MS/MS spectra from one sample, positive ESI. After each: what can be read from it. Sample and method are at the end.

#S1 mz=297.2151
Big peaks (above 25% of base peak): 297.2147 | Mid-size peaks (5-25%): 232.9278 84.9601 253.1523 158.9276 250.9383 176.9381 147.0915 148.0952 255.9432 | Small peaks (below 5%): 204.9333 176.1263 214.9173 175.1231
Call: Best ion formula, uncertain: C19H26N3+. The selected precursor is its M+1 isotope peak. RT = 293 s

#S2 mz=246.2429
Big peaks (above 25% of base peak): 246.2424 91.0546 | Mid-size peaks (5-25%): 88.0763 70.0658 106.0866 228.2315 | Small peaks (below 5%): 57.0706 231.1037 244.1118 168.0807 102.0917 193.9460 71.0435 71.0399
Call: Ion formula C14H32NO2+; adduct and structure open. RT = 268 s

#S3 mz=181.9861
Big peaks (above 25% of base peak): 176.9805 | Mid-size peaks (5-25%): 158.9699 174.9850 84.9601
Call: Likely inorganic or metal-containing ion. RT = 228 s

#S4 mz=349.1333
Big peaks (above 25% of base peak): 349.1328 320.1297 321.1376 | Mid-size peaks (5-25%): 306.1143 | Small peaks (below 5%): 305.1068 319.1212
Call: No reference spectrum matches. Tentative formulas, best first: C16H21N4O3S+ 0.49. RT = 357 s

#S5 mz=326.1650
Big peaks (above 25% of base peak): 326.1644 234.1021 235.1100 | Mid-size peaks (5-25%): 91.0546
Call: Best ion formula, uncertain: C22H20N3+. RT = 400 s.
Fragment ions: 326.1644: C22H20N3+ (precursor); 235.1100: C15H13N3+•; 234.1021: C15H12N3+; 91.0546: C7H7+

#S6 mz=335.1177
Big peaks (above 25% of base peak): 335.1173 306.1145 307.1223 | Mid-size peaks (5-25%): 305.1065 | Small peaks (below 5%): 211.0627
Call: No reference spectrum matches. Tentative formulas, best first: C15H19N4O3S+ 0.61. Top candidate: [M+H]+ of C15H18N4O3S. Assuming C15H19N4O3S+: fragment formulas: 307.1223 C14H19N4O2S+, 305.1065 C14H17N4O2S+, 211.0627 C11H7N4O+. Precursor loses CO to 307.1223. RT = 335 s

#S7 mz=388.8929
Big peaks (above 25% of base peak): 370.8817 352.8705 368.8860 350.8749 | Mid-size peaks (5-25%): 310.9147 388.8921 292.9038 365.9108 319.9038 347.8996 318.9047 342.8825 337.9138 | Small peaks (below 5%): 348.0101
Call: Likely inorganic or metal-containing ion. RT = 90 s

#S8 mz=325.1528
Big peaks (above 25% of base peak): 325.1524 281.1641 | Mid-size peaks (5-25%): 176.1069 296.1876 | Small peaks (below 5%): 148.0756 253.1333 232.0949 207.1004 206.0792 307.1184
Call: Ion C17H22N2NaO3+, likely [M+Na]+ of C17H22N2O3; structure open. RT = 391 s.
Ranked candidates for C17H22N2O3 [M+Na]+: 0.14 trichostatin A, CC(C=CC(=O)NO)=CC(C)C(=O)c1ccc(N(C)C)cc1; 0.86 none of these
Fragment ions: 325.1524: C17H22N2NaO3+ (precursor); 281.1641: C16H22N2NaO+; 253.1333: C16H17N2O+; 232.0949: C11H15NNaO3+; 207.1004: C10H16NaO3+; 206.0792: C9H13NNaO3+; 176.1069: C11H14NO+; 148.0756: C9H10NO+

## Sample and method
MS platform: Q Exactive Plus
This injection: material: backyard soil; extract: methanol/dichloromethane/ethyl acetate/acetonitrile 1:1:1:1; method: C18 reverse phase, positive mode, Q Exactive Plus; setting: city: Blue Springs; state: MO
Project: Universtiy of Oklahoma USA soils 2019
